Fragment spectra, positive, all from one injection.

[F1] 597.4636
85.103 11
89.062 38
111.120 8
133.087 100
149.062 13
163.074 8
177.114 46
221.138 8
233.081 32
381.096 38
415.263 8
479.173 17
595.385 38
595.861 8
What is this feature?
Tentative composition C31H65O10+. A better scan would help confirm this. RT 438 s.

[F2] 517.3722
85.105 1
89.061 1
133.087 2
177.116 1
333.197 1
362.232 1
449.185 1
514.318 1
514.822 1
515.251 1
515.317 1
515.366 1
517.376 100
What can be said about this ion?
Tentatively Dodecylheptaglycol, CCCCCCCCCCCCOCCOCCOCCOCCOCCOCCOCCO or a related isomer (C26H54O8, [M+Na]+). RT 439 s.

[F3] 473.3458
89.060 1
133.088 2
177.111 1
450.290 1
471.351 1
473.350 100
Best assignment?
Likely formula C24H50O7 ([M+Na]+, ion C24H50NaO7+). A better scan would help confirm this. RT 440 s.
Possible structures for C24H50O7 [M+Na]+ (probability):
  Hexaethylene glycol monododecyl ether, CCCCCCCCCCCCOCCOCCOCCOCCOCCOCCO, p=0.33
  other, p=0.67

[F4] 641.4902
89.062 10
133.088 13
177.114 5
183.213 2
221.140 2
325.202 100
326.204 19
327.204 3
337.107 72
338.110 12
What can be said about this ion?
Tentative composition C33H69O11+. A better scan would help confirm this. RT 445 s.

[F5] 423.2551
134.986 11 C3H4O4P+
152.996 49 C3H6O5P+
162.981 35 C4H4O5P+
180.992 100 C4H6O6P+
181.995 5
199.002 16
237.054 4 C8H14O6P+ loss of C12H26O
Which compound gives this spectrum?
Likely formula C20H39O7P ([M+H]+, ion C20H40O7P+). A better scan would help confirm this. RT 446 s.
Possible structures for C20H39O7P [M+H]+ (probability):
  dibutyl 2-dibutoxyphosphorylbutanedioate, CCCCOC(=O)CC(C(=O)OCCCC)P(=O)(OCCCC)OCCCC, p=0.45
  other, p=0.55

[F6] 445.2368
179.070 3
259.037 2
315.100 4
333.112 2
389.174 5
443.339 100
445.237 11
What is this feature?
Tentative composition C20H39NaO7P+. A better scan would help confirm this. Some main peaks are unassigned, so the spectrum may be mixed. RT 448 s.

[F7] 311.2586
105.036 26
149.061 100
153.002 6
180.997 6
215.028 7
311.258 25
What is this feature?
Tentative composition C19H35O3+. Another ion of the same compound would help confirm this. RT 451 s.

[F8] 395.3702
95.087 34 C7H11+
97.102 21 C7H13+
107.088 25
131.086 27 C10H11+
133.102 51 C10H13+
135.116 23 C10H15+
145.103 100 C11H13+
147.118 55 C11H15+
157.103 32 C12H13+
159.118 94 C12H15+
161.133 22 C12H17+
173.135 40 C13H17+
213.167 22 C16H21+ loss of C13H26
395.369 79 precursor
What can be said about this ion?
Likely formula C29H50O2 ([M+H-2H2O]+, ion C29H47+). RT 464 s.

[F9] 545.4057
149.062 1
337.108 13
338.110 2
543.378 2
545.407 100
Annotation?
Tentative composition C28H58NaO8+. Another ion of the same compound would help confirm this. RT 465 s.

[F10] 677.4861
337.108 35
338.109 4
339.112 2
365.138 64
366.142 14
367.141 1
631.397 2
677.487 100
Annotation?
Tentative composition C34H70NaO11+. Another ion of the same compound would help confirm this. RT 465 s.

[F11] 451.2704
105.035 6 C7H5O+
205.161 5 C14H21O+
215.020 5 C8H7O7+
233.154 8 C15H21O2+
395.211 8 C21H31O7+ loss of C4H8
435.324 6
451.269 100 precursor
What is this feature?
Tentative composition C25H39O7+. RT 469 s.
Possible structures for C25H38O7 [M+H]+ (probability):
  Laserpitin, CC=C(C)C(=O)OC1CC(C)(O)C(=O)C(OC(=O)C(C)=CC)C2(C)CCC(O)(C(C)C)C12, p=0.45
  other, p=0.55

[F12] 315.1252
105.035 35 C7H5O+
106.037 4
149.061 100 C9H9O2+ loss of C9H10O3
150.064 13
Identity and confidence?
Likely Diethylene glycol dibenzoate, O=C(OCCOCCOC(=O)c1ccccc1)c1ccccc1 or a close isomer (C18H18O5, [M+H]+). RT 473 s.
Possible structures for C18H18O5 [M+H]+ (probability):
  Diethylene glycol dibenzoate, O=C(OCCOCCOC(=O)c1ccccc1)c1ccccc1, p=0.45
  other, p=0.55

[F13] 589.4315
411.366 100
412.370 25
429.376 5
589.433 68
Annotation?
Tentative composition C30H62NaO9+. Another ion of the same compound would help confirm this. RT 476 s.

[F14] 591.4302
337.103 2
393.356 3
411.365 100 C29H47O+ loss of C6H12O6
412.367 27
413.371 4
429.371 3
589.334 2
589.433 53
591.426 3 precursor
What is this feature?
Likely formula C35H58O7 ([M+H]+, ion C35H59O7+). A better scan would help confirm this. RT 478 s.
Possible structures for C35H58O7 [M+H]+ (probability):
  CCC(CCC(C)C1CCC2C3C(=O)C=C4CC(OC5OC(CO)C(O)C(O)C5O)CCC4(C)C3CCC12C)C(C)C, p=0.38
  other, p=0.62

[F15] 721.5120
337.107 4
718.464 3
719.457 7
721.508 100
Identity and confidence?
Tentative composition C36H74NaO12+. Another ion of the same compound would help confirm this. RT 478 s.

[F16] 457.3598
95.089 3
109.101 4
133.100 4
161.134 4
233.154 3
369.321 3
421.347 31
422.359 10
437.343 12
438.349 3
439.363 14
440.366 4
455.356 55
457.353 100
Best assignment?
Tentative composition C30H47O3+. What was isolated is the M+2 isotope of that ion. RT 481 s.

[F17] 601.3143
179.070 12
259.036 15
315.099 39
316.101 6
443.185 4
471.177 10 C20H33NaO9P+ loss of C8H18O
499.246 10
500.251 3
501.260 5
527.243 16 C24H41NaO9P+ loss of C4H10O
528.247 4
545.253 16 C24H43NaO10P+ loss of C4H8
546.256 5
601.315 100 precursor
What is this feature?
Likely formula C28H51O10P ([M+Na]+, ion C28H51NaO10P+). A better scan would help confirm this. RT 492 s.

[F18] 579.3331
152.995 6 C3H6O5P+
162.980 6 C4H4O5P+
180.991 41 C4H6O6P+
199.003 9
216.991 7 C7H6O6P+
219.006 8
235.001 29
237.054 6
244.986 16 C8H6O7P+
262.997 100
263.999 8
319.059 14
393.131 4 C16H26O9P+ loss of C12H26O
449.195 6 C20H34O9P+ loss of C8H18O
Which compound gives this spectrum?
Likely formula C28H51O10P ([M+H]+, ion C28H52O10P+). A better scan would help confirm this. RT 492 s.
Possible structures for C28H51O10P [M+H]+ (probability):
  CCCCOC(=O)CC(C(=O)OCCCC)P(=O)(OCCCC)C(CC(=O)OCCCC)C(=O)OCCCC (in silico), p=0.13
  other, p=0.87

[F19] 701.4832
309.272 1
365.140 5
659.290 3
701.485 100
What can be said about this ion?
Tentative composition C36H70NaO11+. A better scan would help confirm this. RT 505 s.

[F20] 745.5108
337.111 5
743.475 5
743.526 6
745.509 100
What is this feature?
The ion is C38H74NaO12+. Another ion of the same compound would help confirm this. RT 506 s.

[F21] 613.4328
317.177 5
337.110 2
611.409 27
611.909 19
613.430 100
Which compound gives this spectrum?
Tentative composition C32H62NaO9+. Another ion of the same compound would help confirm this. RT 509 s.

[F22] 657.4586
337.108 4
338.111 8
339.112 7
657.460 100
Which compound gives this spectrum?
The ion is C34H66NaO10+. Another ion of the same compound would help confirm this. RT 509 s.

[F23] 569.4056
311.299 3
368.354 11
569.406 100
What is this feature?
The ion is C30H58NaO8+. Another ion of the same compound would help confirm this. RT 510 s.

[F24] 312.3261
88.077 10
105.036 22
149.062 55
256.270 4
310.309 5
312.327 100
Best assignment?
The ion is C20H42NO+. A better scan would help confirm this. RT 530 s.

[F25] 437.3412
107.086 4 C8H11+
123.087 3
135.117 7 C10H15+
137.098 3 C9H13O+
149.098 6 C10H13O+
175.148 4 C13H19+
177.170 8
189.167 5
233.156 4 C15H21O2+
233.187 4
235.172 7 C15H23O2+
287.236 7 C20H31O+ loss of C10H14O
419.326 6
437.344 100 precursor
What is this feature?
Tentative composition C30H45O2+. RT 532 s.

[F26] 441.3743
95.085 3 C7H11+
135.116 5 C10H15+
137.132 3 C10H17+
147.116 3 C11H15+
149.095 5 C10H13O+
177.166 3 C13H21+
191.180 4 C14H23+
233.191 4 C16H25O+
235.173 4
287.239 10 C20H31O+ loss of C10H18O
438.346 5
438.503 13
439.508 7
441.375 100 precursor
What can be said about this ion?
Likely formula C30H48O2 ([M+H]+, ion C30H49O2+). A better scan would help confirm this. RT 535 s.
Possible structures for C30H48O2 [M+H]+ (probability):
  11-oxo-alpha-amyrin, CC1CCC2(C)CCC3(C)C(=CC(=O)C4C5(C)CCC(O)C(C)(C)C5CCC43C)C2C1C, p=0.12
  11-oxo-beta-amyrin, CC1(C)CCC2(C)CCC3(C)C(=CC(=O)C4C5(C)CCC(O)C(C)(C)C5CCC43C)C2C1, p=0.10
  other, p=0.78

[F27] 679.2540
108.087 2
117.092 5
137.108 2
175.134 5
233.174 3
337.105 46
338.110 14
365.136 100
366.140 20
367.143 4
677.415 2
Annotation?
Formula candidates: C40H39O10+, score 0.29. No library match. RT 538 s.

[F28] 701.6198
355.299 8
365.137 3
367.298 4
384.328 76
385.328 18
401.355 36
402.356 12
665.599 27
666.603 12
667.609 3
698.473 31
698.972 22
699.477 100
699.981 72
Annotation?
Tentative composition C44H81N2O4+. Some main peaks are unassigned, so the spectrum may be mixed. RT 543 s.

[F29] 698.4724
145.102 4 C11H13+
337.106 5
355.303 8 C25H39O+
356.287 4
367.295 4 C19H44O4P+
384.326 100 C26H42NO+
385.328 13
401.353 49
402.355 10
665.594 31
666.604 6
681.604 4
695.477 4
698.469 87 precursor
What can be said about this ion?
Likely the lipid PC 30:4 (C38H68NO8P, [M+H]+). A better scan would help confirm this. RT 547 s.

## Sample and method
Sample origin: Homo sapiens
Instrument: maXis
Study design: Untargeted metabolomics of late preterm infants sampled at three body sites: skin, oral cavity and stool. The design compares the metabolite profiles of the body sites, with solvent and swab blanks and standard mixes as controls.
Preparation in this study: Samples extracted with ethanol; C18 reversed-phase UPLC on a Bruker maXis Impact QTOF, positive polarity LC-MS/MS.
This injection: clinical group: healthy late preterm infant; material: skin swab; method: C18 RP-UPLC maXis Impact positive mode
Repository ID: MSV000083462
